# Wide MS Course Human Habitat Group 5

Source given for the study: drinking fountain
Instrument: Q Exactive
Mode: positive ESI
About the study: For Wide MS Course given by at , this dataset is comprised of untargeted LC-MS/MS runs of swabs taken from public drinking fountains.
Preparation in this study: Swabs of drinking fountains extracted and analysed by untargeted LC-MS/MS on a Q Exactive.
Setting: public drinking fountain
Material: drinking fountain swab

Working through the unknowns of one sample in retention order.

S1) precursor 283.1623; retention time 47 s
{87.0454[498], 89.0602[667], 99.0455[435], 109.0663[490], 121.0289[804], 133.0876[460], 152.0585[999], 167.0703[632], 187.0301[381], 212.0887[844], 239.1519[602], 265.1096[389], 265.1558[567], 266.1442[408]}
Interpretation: Low-mass fragments fit 89.0602 C4H9O2+.

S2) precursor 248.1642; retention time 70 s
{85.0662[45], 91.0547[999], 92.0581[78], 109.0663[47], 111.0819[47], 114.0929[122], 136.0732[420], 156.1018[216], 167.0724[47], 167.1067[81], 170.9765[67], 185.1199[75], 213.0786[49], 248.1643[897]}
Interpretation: Low-mass fragments fit 156.1018 C8H14NO2+, 91.0547 C7H7+.

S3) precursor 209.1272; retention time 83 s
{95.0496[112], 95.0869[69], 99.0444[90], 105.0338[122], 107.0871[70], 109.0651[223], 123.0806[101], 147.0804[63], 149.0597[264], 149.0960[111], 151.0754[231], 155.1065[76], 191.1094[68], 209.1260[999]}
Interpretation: Low-mass fragments fit 155.1065 C9H15O2+, 109.0651 C7H9O+, 99.0444 C5H7O2+, 95.0496 C6H7O+.

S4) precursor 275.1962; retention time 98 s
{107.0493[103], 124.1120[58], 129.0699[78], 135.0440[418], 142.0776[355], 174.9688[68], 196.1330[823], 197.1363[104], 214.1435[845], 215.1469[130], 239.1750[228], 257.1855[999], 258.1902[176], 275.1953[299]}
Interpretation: Likely Adelmidrol, O=C(CCCCCCCC(=O)NCCO)NCCO (C13H26N2O4, [M+H]+). Estimated probability 0.78.
Possible structures for C13H26N2O4 [M+H]+ (probability): 78% Adelmidrol, O=C(CCCCCCCC(=O)NCCO)NCCO; 12% bis(2-aminoethyl) nonanedioate, NCCOC(=O)CCCCCCCC(=O)OCCN; 10% other

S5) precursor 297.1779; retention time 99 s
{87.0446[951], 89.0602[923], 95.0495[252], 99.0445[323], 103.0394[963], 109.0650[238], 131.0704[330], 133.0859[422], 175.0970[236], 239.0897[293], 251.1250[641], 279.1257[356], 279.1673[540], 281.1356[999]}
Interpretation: Neutral losses: H2O to 279.1673. Low-mass fragments fit 133.0859 C6H13O3+, 131.0704 C6H11O3+, 103.0394 C4H7O3+, 99.0445 C5H7O2+, 95.0495 C6H7O+, 89.0602 C4H9O2+, 87.0446 C4H7O2+.

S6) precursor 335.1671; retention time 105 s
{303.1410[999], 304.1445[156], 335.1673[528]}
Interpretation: Candidate ion formulas, none certain: C19H27O3S+ 0.21. Neutral losses: CH4O to 303.1410.

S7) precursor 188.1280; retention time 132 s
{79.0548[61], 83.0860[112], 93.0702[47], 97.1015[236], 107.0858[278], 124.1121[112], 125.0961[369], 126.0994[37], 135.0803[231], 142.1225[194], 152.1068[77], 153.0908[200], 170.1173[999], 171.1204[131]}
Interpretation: Tentatively 9-amino-9-oxononanoic acid, NC(=O)CCCCCCCC(=O)O (C9H17NO3, [M+H]+). Estimated probability 0.53.
Possible structures for C9H17NO3 [M+H]+ (probability): 53% 9-amino-9-oxononanoic acid, NC(=O)CCCCCCCC(=O)O; 7% 8-amino-7-oxononanoic acid, CC(N)C(=O)CCCCCC(=O)O; 5% 8-amino-2-methyl-8-oxooctanoic acid, CC(CCCCCC(N)=O)C(=O)O; 35% other

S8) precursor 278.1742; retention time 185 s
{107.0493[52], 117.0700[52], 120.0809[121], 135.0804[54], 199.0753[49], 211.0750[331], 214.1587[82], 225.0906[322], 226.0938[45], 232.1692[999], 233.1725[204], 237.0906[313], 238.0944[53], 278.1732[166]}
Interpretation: Likely formula C16H23NO3 ([M+H]+, ion C16H24NO3+).

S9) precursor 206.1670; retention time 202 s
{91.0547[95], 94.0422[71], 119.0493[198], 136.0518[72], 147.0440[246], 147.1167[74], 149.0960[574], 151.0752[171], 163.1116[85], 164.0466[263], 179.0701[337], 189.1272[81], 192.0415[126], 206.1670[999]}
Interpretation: Low-mass fragments fit 163.1116 C11H15O+, 147.1167 C11H15+, 91.0547 C7H7+.

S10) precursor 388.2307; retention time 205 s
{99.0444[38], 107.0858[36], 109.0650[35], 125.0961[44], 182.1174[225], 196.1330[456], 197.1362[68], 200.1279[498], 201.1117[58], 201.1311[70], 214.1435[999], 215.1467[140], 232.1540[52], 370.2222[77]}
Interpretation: Candidate ion formulas, none certain: C17H35NNaO7+ 0.40.

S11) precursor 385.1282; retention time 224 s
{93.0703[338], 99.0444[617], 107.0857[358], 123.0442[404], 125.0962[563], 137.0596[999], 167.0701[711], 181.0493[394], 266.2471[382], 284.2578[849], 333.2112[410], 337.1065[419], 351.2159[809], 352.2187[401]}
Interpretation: Low-mass fragments fit 123.0442 C7H7O2+, 107.0857 C8H11+, 99.0444 C5H7O2+, 93.0703 C7H9+.

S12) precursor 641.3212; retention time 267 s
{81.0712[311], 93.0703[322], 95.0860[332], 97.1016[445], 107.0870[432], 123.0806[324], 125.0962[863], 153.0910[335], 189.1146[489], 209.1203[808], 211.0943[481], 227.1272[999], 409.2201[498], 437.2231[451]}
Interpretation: Low-mass fragments fit 97.1016 C7H13+, 95.0860 C7H11+, 93.0703 C7H9+.

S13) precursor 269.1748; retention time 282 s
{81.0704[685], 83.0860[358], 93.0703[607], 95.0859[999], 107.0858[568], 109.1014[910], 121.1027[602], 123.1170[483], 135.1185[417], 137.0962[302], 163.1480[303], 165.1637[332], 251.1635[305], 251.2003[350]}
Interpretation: Neutral losses: H2O to 251.1635, C6H10O4 to 123.1170. Low-mass fragments fit 165.1637 C12H21+, 123.1170 C9H15+, 109.1014 C8H13+, 107.0858 C8H11+, 95.0859 C7H11+, 93.0703 C7H9+, 83.0860 C6H11+, 81.0704 C6H9+.

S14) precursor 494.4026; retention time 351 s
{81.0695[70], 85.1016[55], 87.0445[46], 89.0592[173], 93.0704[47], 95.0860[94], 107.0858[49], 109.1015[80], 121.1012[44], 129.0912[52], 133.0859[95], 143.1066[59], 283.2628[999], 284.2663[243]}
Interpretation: Tentative composition C26H56NO7+. A better scan would help confirm this. Some main peaks are unassigned, so the spectrum may be mixed.

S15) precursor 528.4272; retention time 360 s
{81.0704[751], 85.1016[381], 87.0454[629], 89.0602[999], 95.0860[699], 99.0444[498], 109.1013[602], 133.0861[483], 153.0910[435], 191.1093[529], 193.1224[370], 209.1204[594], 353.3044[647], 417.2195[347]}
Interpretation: Candidate ion formulas, none certain: C30H58NO6+ 0.38. Low-mass fragments fit 133.0861 C6H13O3+, 109.1013 C8H13+, 99.0444 C5H7O2+, 95.0860 C7H11+, 89.0602 C4H9O2+, 85.1016 C6H13+, 81.0704 C6H9+.

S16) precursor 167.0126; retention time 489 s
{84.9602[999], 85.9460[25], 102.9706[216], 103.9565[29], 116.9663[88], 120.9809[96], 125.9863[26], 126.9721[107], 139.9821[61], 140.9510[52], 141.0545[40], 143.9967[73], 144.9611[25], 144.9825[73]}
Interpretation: Likely inorganic or metal-containing ion. Estimated probability 0.80.
